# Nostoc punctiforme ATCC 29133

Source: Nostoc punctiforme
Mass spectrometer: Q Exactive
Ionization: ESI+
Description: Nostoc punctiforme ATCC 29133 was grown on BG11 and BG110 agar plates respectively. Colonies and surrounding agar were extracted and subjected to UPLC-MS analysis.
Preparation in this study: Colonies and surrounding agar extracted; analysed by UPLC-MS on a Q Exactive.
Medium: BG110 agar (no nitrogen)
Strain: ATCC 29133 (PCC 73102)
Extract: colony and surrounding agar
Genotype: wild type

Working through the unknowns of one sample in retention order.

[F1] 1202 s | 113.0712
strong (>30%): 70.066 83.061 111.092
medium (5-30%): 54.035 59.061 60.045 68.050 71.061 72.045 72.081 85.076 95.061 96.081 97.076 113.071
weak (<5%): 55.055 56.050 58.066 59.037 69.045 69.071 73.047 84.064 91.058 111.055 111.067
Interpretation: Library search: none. No confident formula. Fragments with one fitting formula: 97.076 C5H9N2+, 95.061 C5H7N2+, 85.076 C4H9N2+, 83.061 C4H7N2+, 72.045 C3H6NO+, 71.061 C3H7N2+, 70.066 C4H8N+, 68.050 C4H6N+, 60.045 C2H6NO+, 59.061 C2H7N2+, 54.035 C3H4N+. Possible markers: 70.066 (proline immonium).

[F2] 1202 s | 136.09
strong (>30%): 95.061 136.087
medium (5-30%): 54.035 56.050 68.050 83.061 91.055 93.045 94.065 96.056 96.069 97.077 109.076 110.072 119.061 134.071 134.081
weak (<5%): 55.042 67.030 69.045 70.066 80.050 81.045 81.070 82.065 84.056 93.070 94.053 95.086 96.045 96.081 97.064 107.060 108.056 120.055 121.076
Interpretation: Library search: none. No confident formula. Fragments with one fitting formula: 95.086 C7H11+, 93.070 C7H9+, 91.055 C7H7+, 81.070 C6H9+. Possible markers: 91.055 (benzyl or tropylium).

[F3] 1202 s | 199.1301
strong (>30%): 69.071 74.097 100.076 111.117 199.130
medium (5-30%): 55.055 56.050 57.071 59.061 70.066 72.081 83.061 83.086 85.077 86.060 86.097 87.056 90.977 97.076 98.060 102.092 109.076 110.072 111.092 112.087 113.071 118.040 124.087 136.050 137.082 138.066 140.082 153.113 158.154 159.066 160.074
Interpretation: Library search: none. No confident formula. Fragments with one fitting formula: 153.113 C7H13N4+, 140.082 C6H10N3O+, 124.087 C6H10N3+, 112.087 C5H10N3+, 110.072 C5H8N3+. Possible markers: 110.072 (histidine immonium).

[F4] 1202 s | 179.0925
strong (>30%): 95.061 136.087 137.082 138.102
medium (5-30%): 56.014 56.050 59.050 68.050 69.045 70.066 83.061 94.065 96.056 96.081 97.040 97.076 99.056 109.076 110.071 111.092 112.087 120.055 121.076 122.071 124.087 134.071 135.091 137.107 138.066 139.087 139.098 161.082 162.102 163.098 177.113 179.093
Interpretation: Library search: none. No confident formula. Fragments with one fitting formula: 139.098 C6H11N4+, 138.066 C6H8N3O+, 134.071 C7H8N3+, 124.087 C6H10N3+, 122.071 C6H8N3+, 121.076 C7H9N2+, 120.055 C6H6N3+, 112.087 C5H10N3+, 111.092 C6H11N2+, 110.071 C5H8N3+, 109.076 C6H9N2+, 99.056 C4H7N2O+, 97.076 C5H9N2+, 97.040 C4H5N2O+, 96.081 C6H10N+, 96.056 C4H6N3+, 95.061 C5H7N2+, 94.065 C6H8N+, 83.061 C4H7N2+, 70.066 C4H8N+, 69.045 C3H5N2+, 68.050 C4H6N+, 59.050 C3H7O+, 56.050 C3H6N+, 56.014 C2H2NO+. Possible markers: 110.071 (histidine immonium).

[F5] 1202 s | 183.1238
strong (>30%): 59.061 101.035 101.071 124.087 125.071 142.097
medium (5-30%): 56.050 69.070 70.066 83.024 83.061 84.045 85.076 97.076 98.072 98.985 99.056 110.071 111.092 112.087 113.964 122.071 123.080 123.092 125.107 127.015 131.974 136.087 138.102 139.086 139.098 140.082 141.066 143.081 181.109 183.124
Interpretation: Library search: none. No confident formula. Fragments with one fitting formula: 142.097 C6H12N3O+, 139.098 C6H11N4+, 125.107 C7H13N2+, 125.071 C6H9N2O+, 124.087 C6H10N3+, 123.092 C7H11N2+, 122.071 C6H8N3+, 112.087 C5H10N3+, 111.092 C6H11N2+, 110.071 C5H8N3+, 101.071 C4H9N2O+, 99.056 C4H7N2O+, 98.072 C4H8N3+, 97.076 C5H9N2+, 85.076 C4H9N2+, 84.045 C4H6NO+, 83.061 C4H7N2+, 83.024 C3H3N2O+, 70.066 C4H8N+, 59.061 C2H7N2+, 56.050 C3H6N+. Possible markers: 84.045 (glutamate or glutamine fragment).

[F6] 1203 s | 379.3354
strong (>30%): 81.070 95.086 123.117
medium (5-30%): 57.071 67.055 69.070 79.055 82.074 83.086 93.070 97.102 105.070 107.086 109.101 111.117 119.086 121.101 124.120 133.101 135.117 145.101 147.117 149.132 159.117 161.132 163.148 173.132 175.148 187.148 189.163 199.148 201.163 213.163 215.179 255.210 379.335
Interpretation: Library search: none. No confident formula. Fragments with one fitting formula: 135.117 C10H15+, 133.101 C10H13+, 123.117 C9H15+, 121.101 C9H13+, 119.086 C9H11+, 111.117 C8H15+, 109.101 C8H13+, 107.086 C8H11+, 105.070 C8H9+, 97.102 C7H13+, 95.086 C7H11+, 93.070 C7H9+, 83.086 C6H11+, 81.070 C6H9+, 79.055 C6H7+, 69.070 C5H9+, 67.055 C5H7+, 57.071 C4H9+.

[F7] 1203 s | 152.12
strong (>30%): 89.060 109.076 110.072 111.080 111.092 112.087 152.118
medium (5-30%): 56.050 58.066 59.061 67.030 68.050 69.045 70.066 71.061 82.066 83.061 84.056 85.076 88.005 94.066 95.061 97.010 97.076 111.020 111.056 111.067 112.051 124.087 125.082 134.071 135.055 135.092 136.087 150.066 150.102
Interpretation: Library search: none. No confident formula. Fragments with one fitting formula: 136.087 C7H10N3+, 135.092 C8H11N2+, 124.087 C6H10N3+, 112.087 C5H10N3+, 111.092 C6H11N2+, 110.072 C5H8N3+, 109.076 C6H9N2+, 97.076 C5H9N2+, 95.061 C5H7N2+, 94.066 C6H8N+, 85.076 C4H9N2+, 84.056 C3H6N3+, 83.061 C4H7N2+, 82.066 C5H8N+, 71.061 C3H7N2+, 70.066 C4H8N+, 69.045 C3H5N2+, 68.050 C4H6N+, 67.030 C3H3N2+, 59.061 C2H7N2+, 58.066 C3H8N+, 56.050 C3H6N+. Possible markers: 110.072 (histidine immonium), 70.066 (proline immonium).

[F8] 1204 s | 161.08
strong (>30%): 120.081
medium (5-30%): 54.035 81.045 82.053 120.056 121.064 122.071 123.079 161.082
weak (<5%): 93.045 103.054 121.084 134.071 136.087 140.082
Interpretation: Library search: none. No confident formula. Fragments with one fitting formula: 122.071 C6H8N3+, 81.045 C4H5N2+.

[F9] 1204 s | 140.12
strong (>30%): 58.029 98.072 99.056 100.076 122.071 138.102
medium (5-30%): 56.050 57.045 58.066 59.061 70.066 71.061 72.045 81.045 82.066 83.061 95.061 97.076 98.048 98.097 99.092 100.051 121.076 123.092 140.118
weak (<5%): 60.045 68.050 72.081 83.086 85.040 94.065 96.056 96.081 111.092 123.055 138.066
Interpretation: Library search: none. No confident formula. Fragments with one fitting formula: 123.092 C7H11N2+, 99.092 C5H11N2+, 98.097 C6H12N+, 98.072 C4H8N3+, 97.076 C5H9N2+, 95.061 C5H7N2+, 83.061 C4H7N2+, 82.066 C5H8N+, 81.045 C4H5N2+, 71.061 C3H7N2+, 70.066 C4H8N+, 59.061 C2H7N2+, 58.066 C3H8N+, 57.045 C2H5N2+, 56.050 C3H6N+.

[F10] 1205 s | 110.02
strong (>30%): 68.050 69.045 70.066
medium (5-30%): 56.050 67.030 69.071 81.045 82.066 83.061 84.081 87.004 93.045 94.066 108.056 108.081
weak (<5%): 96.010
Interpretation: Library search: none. No confident formula.

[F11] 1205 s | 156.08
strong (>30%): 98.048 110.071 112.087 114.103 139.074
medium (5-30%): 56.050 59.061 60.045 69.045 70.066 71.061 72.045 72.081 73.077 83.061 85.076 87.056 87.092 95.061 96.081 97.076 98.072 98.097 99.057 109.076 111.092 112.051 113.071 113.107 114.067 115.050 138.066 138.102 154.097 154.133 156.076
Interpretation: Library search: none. No confident formula.

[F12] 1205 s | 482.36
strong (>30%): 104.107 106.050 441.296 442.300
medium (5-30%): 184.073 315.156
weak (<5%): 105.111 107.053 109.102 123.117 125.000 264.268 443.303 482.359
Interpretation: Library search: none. No confident formula. Fragments with one fitting formula: 106.050 C3H8NO3+, 104.107 C5H14NO+. Possible markers: 104.107 (choline).

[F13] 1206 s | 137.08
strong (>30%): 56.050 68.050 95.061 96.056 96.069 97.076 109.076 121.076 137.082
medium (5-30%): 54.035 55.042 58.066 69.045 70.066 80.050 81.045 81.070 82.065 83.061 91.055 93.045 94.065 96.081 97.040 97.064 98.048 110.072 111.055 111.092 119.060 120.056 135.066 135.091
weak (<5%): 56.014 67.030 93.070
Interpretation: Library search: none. No confident formula. Fragments with one fitting formula: 83.061 C4H7N2+, 70.066 C4H8N+, 69.045 C3H5N2+, 68.050 C4H6N+, 58.066 C3H8N+, 56.050 C3H6N+. Possible markers: 70.066 (proline immonium).

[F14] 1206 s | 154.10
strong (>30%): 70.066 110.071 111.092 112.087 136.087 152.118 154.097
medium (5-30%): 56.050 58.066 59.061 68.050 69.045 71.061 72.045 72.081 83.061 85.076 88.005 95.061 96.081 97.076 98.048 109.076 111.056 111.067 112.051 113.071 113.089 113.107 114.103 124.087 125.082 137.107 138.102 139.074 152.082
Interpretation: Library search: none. No confident formula. Fragments with one fitting formula: 72.081 C4H10N+, 72.045 C3H6NO+, 71.061 C3H7N2+, 70.066 C4H8N+, 69.045 C3H5N2+, 68.050 C4H6N+, 59.061 C2H7N2+, 58.066 C3H8N+, 56.050 C3H6N+. Possible markers: 70.066 (proline immonium).

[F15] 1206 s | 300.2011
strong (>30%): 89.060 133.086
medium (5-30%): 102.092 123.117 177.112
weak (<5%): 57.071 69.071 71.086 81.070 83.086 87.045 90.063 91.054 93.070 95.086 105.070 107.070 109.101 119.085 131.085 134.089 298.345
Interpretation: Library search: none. No confident formula. Fragments with one fitting formula: 123.117 C9H15+, 102.092 C5H12NO+, 89.060 C4H9O2+. Possible markers: 89.060 (polyethylene glycol unit).

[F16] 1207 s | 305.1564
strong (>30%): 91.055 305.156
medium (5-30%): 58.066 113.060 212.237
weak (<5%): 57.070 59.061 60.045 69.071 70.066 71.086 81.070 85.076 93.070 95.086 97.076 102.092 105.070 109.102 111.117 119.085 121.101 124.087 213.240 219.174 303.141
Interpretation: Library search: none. No confident formula. Fragments with one fitting formula: 113.060 C6H9O2+, 91.055 C7H7+, 58.066 C3H8N+. Possible markers: 91.055 (benzyl or tropylium).
